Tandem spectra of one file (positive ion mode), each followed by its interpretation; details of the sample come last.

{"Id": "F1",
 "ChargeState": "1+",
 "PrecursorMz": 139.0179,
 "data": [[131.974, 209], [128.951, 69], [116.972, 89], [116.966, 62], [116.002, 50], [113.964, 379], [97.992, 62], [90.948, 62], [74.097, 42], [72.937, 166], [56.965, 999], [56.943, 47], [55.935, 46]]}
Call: Reads as inorganic or metal-containing ion. Confidence 0.80. Retention 477 s.

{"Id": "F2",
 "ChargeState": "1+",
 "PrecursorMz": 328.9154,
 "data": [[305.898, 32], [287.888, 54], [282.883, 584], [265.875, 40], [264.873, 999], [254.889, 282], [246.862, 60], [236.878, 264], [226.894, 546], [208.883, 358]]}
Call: Reads as inorganic or metal-containing ion. Confidence 0.80. Retention 475 s.

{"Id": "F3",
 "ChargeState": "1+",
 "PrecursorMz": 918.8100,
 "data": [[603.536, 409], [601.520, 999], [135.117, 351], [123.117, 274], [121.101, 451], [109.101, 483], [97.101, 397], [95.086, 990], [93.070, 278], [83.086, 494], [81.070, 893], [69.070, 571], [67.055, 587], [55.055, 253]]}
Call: Tentative composition C57H108NO7+. Retention 447 s.
Annotated peaks: m/z 55.055 C4H7+ | m/z 67.055 C5H7+ | m/z 69.070 C5H9+ | m/z 81.070 C6H9+ | m/z 83.086 C6H11+ | m/z 93.070 C7H9+ | m/z 95.086 C7H11+ | m/z 97.101 C7H13+ | m/z 109.101 C8H13+ | m/z 121.101 C9H13+ | m/z 123.117 C9H15+ | m/z 135.117 C10H15+ | m/z 601.520 C39H69O4+ | m/z 603.536 C39H71O4+

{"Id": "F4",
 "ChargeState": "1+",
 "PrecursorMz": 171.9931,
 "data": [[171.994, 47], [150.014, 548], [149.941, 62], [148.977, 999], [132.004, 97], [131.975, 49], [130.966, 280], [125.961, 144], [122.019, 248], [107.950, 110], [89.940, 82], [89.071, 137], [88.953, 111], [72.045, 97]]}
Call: Reads as inorganic or metal-containing ion. Confidence 0.80. Retention 484 s.

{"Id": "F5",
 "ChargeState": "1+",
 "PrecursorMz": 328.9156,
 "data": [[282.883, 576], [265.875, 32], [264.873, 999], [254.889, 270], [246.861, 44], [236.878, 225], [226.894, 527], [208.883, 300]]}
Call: Reads as inorganic or metal-containing ion. Confidence 0.80. Retention 485 s.

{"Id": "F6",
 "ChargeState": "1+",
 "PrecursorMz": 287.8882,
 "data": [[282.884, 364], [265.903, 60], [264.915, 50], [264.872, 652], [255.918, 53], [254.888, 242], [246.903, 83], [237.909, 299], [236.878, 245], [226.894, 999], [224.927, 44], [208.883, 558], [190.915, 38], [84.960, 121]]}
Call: Reads as inorganic or metal-containing ion. Confidence 0.80. Retention 475 s.

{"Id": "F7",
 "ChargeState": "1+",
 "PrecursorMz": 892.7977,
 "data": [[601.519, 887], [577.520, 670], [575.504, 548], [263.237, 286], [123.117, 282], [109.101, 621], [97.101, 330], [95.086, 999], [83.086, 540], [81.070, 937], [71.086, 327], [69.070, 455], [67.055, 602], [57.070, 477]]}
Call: [M+NH4]+ of C55H102O7; a weak lead is CCCCCC=CCC=CCCCCCCCC(=O)OCC(CO)OC(=O)CCCCCCCC(CCCCCCCCC)OC(=O)CCCCCCCCCCCCCCC or something close to it. Confidence 0.51. Retention 459 s.
Annotated peaks: m/z 57.070 C4H9+ | m/z 67.055 C5H7+ | m/z 69.070 C5H9+ | m/z 71.086 C5H11+ | m/z 81.070 C6H9+ | m/z 83.086 C6H11+ | m/z 95.086 C7H11+ | m/z 97.101 C7H13+ | m/z 109.101 C8H13+ | m/z 123.117 C9H15+ | m/z 263.237 C18H31O+ | m/z 575.504 C37H67O4+ | m/z 577.520 C37H69O4+

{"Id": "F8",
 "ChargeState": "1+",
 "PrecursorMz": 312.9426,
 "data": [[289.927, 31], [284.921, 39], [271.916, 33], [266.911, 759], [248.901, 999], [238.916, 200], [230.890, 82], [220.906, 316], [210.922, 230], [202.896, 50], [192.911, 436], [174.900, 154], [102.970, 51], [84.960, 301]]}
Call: Reads as inorganic or metal-containing ion. Confidence 0.80. Retention 483 s.

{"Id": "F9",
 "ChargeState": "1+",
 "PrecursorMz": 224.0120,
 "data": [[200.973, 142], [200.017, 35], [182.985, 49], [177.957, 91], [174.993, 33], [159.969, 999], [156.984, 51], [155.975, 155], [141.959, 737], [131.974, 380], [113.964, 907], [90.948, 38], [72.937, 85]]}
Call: Reads as inorganic or metal-containing ion. Confidence 0.80. Retention 483 s.

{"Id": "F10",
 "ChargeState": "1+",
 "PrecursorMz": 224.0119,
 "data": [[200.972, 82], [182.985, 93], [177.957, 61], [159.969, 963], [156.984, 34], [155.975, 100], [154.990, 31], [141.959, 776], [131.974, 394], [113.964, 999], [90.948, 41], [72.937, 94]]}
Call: Reads as inorganic or metal-containing ion. Confidence 0.80. Retention 473 s.

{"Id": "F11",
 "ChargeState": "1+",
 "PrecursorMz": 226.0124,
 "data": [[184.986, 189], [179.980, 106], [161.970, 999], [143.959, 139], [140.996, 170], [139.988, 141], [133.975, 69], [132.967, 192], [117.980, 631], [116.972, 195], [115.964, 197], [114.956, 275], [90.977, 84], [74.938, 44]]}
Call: Reads as inorganic or metal-containing ion. Confidence 0.80. Retention 448 s.

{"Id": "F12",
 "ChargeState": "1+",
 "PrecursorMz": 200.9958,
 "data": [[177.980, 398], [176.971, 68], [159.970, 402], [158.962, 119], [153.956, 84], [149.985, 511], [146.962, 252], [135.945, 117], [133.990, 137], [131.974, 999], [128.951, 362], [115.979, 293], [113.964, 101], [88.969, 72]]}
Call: Reads as inorganic or metal-containing ion. Confidence 0.80. Retention 480 s.

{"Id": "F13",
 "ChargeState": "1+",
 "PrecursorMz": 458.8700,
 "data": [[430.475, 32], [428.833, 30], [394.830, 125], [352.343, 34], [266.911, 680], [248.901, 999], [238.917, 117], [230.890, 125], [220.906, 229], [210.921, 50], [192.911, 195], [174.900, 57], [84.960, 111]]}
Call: Reads as inorganic or metal-containing ion. Confidence 0.80. Retention 485 s.

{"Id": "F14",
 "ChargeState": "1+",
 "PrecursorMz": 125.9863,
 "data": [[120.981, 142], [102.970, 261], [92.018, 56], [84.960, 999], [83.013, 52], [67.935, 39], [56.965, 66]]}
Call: Likely calcium adduct ion: CaC3H4NO2+. Confidence 0.65. Retention 475 s.

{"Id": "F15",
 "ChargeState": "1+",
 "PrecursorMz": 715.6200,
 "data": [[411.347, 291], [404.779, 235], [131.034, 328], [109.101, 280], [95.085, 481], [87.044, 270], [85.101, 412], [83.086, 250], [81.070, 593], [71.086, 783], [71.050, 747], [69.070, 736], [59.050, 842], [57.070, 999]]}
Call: Small ions: 87.044 C4H7O2+, 85.101 C6H13+, 83.086 C6H11+, 71.086 C5H11+, 69.070 C5H9+, 59.050 C3H7O+, 57.070 C4H9+. Candidate ion formulas, none certain: C46H83O5+ (81% of fragment height). Retention 453 s.

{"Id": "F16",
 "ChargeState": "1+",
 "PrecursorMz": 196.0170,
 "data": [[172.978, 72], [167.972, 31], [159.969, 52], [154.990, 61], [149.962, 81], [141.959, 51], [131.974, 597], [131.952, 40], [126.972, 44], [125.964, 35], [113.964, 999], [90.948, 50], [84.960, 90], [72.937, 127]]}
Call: Reads as inorganic or metal-containing ion. Confidence 0.80. Retention 475 s.

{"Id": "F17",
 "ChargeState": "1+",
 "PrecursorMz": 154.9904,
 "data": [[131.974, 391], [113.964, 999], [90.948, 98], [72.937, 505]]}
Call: Reads as inorganic or metal-containing ion. Confidence 0.80. Retention 474 s.

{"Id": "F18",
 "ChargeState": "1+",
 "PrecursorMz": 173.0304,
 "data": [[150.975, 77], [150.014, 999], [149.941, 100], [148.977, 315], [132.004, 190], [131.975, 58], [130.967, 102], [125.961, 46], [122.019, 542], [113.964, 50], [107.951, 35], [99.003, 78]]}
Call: Reads as inorganic or metal-containing ion. Confidence 0.80. Retention 483 s.

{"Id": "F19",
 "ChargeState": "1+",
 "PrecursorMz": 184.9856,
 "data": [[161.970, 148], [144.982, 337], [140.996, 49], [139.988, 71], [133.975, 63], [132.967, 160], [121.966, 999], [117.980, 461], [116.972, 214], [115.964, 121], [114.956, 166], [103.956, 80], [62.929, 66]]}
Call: Reads as inorganic or metal-containing ion. Confidence 0.80. Retention 447 s.

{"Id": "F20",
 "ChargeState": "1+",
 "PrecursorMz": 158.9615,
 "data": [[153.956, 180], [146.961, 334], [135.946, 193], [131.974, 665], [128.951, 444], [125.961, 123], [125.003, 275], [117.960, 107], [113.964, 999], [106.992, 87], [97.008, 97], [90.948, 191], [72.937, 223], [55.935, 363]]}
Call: Reads as inorganic or metal-containing ion. Confidence 0.80. Retention 481 s.

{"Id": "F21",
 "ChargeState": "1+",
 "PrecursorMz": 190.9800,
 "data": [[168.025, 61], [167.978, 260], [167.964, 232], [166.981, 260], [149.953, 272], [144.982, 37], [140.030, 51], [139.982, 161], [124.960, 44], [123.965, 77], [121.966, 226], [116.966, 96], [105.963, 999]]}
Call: Reads as inorganic or metal-containing ion. Confidence 0.80. Retention 483 s.

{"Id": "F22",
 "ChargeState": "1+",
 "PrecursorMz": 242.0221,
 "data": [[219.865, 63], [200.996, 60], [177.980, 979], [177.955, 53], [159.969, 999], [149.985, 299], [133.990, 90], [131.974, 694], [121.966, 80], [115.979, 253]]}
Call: Reads as inorganic or metal-containing ion. Confidence 0.80. Retention 484 s.

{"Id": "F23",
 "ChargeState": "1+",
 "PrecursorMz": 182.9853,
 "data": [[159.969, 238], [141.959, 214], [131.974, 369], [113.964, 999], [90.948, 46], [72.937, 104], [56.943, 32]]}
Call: Reads as inorganic or metal-containing ion. Confidence 0.80. Retention 481 s.

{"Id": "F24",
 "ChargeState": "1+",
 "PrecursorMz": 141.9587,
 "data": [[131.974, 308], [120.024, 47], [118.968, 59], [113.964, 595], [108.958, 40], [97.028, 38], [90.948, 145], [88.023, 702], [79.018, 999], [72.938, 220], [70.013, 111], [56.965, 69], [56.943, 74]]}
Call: Reads as inorganic or metal-containing ion. Confidence 0.80. Retention 482 s.

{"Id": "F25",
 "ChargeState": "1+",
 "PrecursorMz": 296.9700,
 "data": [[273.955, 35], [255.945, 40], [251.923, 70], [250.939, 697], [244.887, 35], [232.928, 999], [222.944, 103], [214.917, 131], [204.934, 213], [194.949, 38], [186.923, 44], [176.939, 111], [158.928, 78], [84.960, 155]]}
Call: Reads as inorganic or metal-containing ion. Confidence 0.80. Retention 479 s.

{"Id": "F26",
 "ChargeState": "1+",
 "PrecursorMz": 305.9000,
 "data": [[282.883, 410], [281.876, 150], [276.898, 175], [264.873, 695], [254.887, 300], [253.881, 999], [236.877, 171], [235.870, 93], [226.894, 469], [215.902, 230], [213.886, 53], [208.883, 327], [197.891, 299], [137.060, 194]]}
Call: Reads as inorganic or metal-containing ion. Confidence 0.80. Retention 478 s.

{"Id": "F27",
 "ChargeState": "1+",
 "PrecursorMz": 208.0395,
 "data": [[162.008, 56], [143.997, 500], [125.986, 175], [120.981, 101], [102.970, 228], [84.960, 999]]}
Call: Likely calcium adduct ion: CaC7H10N3O2+. Confidence 0.80. Retention 477 s.

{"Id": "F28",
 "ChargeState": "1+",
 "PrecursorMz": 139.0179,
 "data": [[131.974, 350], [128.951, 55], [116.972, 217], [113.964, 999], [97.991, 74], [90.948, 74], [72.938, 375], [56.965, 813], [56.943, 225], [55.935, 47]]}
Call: Reads as inorganic or metal-containing ion. Confidence 0.80. Retention 467 s.

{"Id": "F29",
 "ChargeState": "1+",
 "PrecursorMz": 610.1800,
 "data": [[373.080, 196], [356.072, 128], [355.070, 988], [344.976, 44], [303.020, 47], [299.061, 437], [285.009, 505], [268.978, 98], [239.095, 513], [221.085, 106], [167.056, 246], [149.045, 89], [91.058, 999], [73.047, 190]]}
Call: Reads as siloxane background ion. Confidence 0.95. Retention 471 s.

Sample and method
MS platform: Q Exactive
Method: C18 positive ESI, Q Exactive
Run type: blank
Dataset: Amerindians UrbanizationGradient
Keywords: feces, urine, skin, urban
